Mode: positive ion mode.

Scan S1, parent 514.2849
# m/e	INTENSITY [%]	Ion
496.275	100	C26H42NO6S+
478.261	40	C26H40NO5S+
126.022	36	C2H8NO3S+
497.273	30
335.236	29	C24H31O+
462.274	20
480.272	18
514.288	17	C26H44NO7S+ (precursor)
498.284	15
317.223	15
460.248	15	C23H40O7S+•
223.147	12	C17H19+
227.142	12	C16H19O+
480.236	11
481.286	11
123.085	11
479.244	10	C26H39O6S+
173.133	9	C13H17+
Annotation?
C26H44NO7S+; most likely C26H43NO7S as [M+H]+. No structure assigned. Class: Steroids and steroid derivatives. RT = 3.7 min.
Structure candidates for C26H43NO7S [M+H]+, most likely first: CC(CCC(=O)NCCS(=O)(=O)O)C1CCC2C3C(=O)C(O)C4CC(O)CCC4(C)C3CCC12C (in silico), p=11%; 7-oxo-taurodeoxycholate, CC(CCC(=O)NCCS(=O)(=O)O)C1CCC2C3C(=O)CC4CC(O)CCC4(C)C3CC(O)C12C, p=9%; other, p=80%

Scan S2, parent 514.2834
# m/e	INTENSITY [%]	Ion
496.275	100	C26H42NO6S+
126.023	35	C2H8NO3S+
478.265	28	C26H40NO5S+
335.238	18	C24H31O+
353.246	15	C24H33O2+
497.276	12
514.284	11	C26H44NO7S+ (precursor)
479.268	10
371.264	10	C21H39O3S+
460.252	10	C26H38NO4S+
336.241	9
317.235	9
480.283	8
307.241	8
498.282	6
209.132	5	C16H17+
145.100	5
199.146	5
What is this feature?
C26H44NO7S+; most likely C26H43NO7S as [M+H]+. No structure assigned. Class: Steroids and steroid derivatives. RT = 3.7 min.
Structure candidates for C26H43NO7S [M+H]+, most likely first: CC(CCC(=O)NCCS(=O)(=O)O)C1CCC2C3C(=O)C(O)C4CC(O)CCC4(C)C3CCC12C (in silico), p=11%; 7-oxo-taurodeoxycholate, CC(CCC(=O)NCCS(=O)(=O)O)C1CCC2C3C(=O)CC4CC(O)CCC4(C)C3CC(O)C12C, p=9%; other, p=80%

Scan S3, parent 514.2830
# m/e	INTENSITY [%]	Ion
496.270	100
478.262	37	C26H40NO5S+
126.022	26	C2H8NO3S+
497.280	21	C26H43NO6S+•
335.236	15
460.249	13	C23H40O7S+•
479.268	13
317.227	11	C24H29+
353.247	9	C24H33O2+
371.257	8	C24H35O3+
145.100	7
450.281	6
498.274	6
514.288	6	C26H44NO7S+ (precursor)
354.251	6	C16H36NO7+
480.278	5
127.024	5
241.157	5
Annotation?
C26H44NO7S+; most likely C26H43NO7S as [M+H]+. No structure assigned. Class: Steroids and steroid derivatives. RT = 3.8 min.
Structure candidates for C26H43NO7S [M+H]+, most likely first: CC(CCC(=O)NCCS(=O)(=O)O)C1CCC2C3C(=O)C(O)C4CC(O)CCC4(C)C3CCC12C (in silico), p=11%; 7-oxo-taurodeoxycholate, CC(CCC(=O)NCCS(=O)(=O)O)C1CCC2C3C(=O)CC4CC(O)CCC4(C)C3CC(O)C12C, p=9%; other, p=80%

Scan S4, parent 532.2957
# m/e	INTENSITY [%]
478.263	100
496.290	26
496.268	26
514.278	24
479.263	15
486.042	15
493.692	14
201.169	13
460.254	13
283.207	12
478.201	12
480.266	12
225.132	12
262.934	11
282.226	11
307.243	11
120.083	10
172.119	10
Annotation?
Tentative composition C26H46NO8S+. RT = 3.8 min

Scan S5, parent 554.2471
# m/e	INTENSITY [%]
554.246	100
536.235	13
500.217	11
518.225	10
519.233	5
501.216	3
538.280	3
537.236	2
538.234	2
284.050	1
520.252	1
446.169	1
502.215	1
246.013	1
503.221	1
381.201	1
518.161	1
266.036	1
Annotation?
Ranked ion formulas (unconfirmed): C27H35F3N3O6+ (69% of fragment height). Precursor loses H2O to 536.235, 2 H2O to 518.225, 3 H2O to 500.217. RT = 4.2 min

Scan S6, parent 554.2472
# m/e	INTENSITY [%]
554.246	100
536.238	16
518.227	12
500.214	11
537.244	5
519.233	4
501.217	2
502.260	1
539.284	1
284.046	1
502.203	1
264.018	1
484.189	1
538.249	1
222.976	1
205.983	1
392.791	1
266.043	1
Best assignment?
Precursor loses H2O to 536.238, 2 H2O to 518.227, 3 H2O to 500.214. RT = 4.2 min

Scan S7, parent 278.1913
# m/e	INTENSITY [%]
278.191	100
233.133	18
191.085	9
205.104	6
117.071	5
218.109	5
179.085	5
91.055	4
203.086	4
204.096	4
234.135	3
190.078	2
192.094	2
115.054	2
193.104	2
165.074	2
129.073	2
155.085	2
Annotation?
Composition C20H24N+; not identified further. This scan alone may not settle the call. RT = 4.3 min

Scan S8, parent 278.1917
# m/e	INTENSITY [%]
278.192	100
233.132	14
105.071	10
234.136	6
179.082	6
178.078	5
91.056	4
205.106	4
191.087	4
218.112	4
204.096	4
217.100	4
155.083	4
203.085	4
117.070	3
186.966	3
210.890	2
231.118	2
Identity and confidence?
Composition C20H24N+; not identified further. RT = 4.4 min

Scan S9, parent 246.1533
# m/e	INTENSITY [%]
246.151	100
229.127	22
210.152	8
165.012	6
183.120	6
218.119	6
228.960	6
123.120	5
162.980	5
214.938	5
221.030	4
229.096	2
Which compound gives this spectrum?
Tentative composition C12H24NO2S+. This scan alone may not settle the call. RT = 4.4 min

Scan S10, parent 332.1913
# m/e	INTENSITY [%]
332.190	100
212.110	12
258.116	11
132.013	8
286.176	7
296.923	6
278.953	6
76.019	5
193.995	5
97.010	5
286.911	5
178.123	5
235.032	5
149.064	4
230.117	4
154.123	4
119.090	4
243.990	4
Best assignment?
Low-mass fragments fit 154.123 C9H16NO+. RT = 4.7 min

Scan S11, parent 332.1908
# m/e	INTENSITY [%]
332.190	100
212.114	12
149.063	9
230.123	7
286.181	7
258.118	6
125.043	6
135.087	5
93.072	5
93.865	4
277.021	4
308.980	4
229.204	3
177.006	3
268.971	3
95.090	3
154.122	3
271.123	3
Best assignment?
Unassigned. RT = 4.7 min

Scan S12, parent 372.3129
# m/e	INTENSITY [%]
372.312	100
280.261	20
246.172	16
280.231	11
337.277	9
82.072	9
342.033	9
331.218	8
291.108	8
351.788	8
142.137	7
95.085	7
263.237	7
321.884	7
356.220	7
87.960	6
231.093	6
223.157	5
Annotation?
Tentative composition C21H42NO4+. This scan alone may not settle the call. RT = 4.8 min

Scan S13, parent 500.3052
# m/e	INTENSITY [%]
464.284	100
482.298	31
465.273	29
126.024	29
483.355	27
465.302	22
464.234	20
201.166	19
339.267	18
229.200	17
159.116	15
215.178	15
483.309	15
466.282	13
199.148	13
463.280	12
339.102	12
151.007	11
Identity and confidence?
[M+H]+ of C26H45NO6S; a weak lead is Taurodeoxycholic acid, CC(CCC(=O)NCCS(=O)(=O)O)C1CCC2C3CCC4CC(O)CCC4(C)C3CC(O)C12C or something close to it. RT = 4.8 min

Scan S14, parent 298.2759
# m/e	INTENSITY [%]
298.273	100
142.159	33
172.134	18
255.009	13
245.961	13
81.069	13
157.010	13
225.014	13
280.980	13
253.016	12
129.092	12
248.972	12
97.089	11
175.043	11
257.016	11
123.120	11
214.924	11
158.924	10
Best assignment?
Tentative composition C18H36NO2+. This scan alone may not settle the call. RT = 5.0 min

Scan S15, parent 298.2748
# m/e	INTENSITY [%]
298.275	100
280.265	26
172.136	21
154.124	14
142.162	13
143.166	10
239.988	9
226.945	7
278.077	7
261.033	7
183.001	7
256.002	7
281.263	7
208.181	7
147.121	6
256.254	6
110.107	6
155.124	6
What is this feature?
Composition C18H36NO2+; not identified further. RT = 5.0 min

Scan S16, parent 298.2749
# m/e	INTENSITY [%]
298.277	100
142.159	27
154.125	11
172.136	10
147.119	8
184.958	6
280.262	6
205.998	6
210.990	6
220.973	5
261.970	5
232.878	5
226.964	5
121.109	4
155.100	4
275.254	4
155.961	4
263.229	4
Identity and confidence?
Low-mass fragments fit 142.159 C9H20N+. RT = 5.1 min

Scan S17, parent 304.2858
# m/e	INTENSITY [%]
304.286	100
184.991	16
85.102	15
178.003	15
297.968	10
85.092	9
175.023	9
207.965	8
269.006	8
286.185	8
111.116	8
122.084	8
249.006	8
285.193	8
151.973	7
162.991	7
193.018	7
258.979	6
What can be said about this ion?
Tentative composition C17H38NO3+. This scan alone may not settle the call. RT = 5.5 min

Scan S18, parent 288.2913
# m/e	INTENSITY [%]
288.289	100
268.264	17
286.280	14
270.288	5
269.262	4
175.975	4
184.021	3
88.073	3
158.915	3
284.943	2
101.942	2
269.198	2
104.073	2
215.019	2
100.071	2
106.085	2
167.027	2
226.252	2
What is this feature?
Tentative composition C17H38NO2+. This scan alone may not settle the call. RT = 5.7 min

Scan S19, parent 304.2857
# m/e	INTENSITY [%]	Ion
304.286	100	C17H38NO3+ (precursor)
122.081	11	C4H12NO3+
256.265	3	C16H34NO+
85.101	2	C6H13+
256.996	2
258.187	1
257.027	1
302.195	1
286.269	1
256.003	1
127.126	1
257.143	1
119.092	1
302.272	1
253.979	1
270.027	1
139.034	1
189.011	1
Identity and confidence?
Tentative composition C17H38NO3+. RT = 5.7 min

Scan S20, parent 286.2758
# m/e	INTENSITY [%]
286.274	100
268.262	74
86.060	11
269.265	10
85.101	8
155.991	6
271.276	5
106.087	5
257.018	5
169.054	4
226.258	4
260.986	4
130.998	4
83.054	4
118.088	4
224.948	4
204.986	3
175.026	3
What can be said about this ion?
Tentative composition C17H36NO2+. RT = 5.7 min

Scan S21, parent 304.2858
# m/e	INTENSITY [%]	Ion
304.286	100	C17H38NO3+ (precursor)
122.082	18	C4H12NO3+
123.087	3
256.272	3
139.035	2
118.091	2
209.008	2
285.068	2
302.176	2
283.058	1
126.034	1
131.003	1
162.094	1
149.017	1
85.098	1
146.114	1
104.073	1
107.068	1
Which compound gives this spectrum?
Tentative composition C17H38NO3+. RT = 5.8 min

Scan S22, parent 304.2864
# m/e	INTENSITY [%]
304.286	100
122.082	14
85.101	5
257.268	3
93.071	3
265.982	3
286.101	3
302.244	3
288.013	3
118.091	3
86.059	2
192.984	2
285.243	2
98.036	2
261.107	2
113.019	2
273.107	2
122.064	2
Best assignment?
Tentative composition C17H38NO3+. This scan alone may not settle the call. RT = 5.8 min

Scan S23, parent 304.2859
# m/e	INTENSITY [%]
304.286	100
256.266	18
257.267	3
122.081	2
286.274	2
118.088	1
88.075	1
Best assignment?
Tentative composition C17H38NO3+. This scan alone may not settle the call. RT = 5.9 min

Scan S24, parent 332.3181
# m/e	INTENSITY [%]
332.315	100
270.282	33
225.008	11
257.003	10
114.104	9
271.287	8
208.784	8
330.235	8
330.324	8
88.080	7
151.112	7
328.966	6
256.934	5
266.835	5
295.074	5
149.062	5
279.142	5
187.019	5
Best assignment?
Tentative composition C19H42NO3+. This scan alone may not settle the call. RT = 5.9 min

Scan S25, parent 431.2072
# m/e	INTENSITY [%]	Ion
133.065	100	C9H9O+
297.132	32
279.125	13
134.069	7
298.144	7
294.930	6
135.078	6
146.031	6
272.981	6
297.066	6
149.017	5
372.931	5
413.193	5
269.106	5
368.945	5
369.125	5
269.743	4
194.047	4
Annotation?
Tentative composition C24H31O7+. RT = 5.9 min

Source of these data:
Organism: Mus musculus
Instrument: Bruker impact HD (Q-TOF)
Preparation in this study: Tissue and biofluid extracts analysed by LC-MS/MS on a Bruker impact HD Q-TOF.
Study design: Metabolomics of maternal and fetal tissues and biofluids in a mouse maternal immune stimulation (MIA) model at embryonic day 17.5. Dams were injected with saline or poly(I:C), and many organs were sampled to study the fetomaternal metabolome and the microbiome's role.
Time: embryonic day 17.5
Treatment: saline (vehicle control)
Material: fetal intestine
Project: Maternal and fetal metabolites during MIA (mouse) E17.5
Tags: Microbiome, pregnancy, fetomaternal
Repository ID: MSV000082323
